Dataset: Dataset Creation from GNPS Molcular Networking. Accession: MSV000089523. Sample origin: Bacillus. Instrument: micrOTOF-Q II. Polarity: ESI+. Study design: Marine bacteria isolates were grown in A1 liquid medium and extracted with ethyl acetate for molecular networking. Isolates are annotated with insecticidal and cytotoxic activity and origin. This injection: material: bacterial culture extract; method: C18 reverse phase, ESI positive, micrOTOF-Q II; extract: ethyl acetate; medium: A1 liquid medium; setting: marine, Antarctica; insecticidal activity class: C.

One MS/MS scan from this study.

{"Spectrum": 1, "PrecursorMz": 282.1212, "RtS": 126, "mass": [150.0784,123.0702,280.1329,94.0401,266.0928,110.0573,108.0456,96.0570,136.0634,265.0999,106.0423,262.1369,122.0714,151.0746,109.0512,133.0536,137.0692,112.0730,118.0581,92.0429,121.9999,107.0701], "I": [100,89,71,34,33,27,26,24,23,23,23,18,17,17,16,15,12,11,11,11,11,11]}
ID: Losses from the precursor: C5H8O4 to 150.0784, C6H10O4 to 136.0634. No formula scored well. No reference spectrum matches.
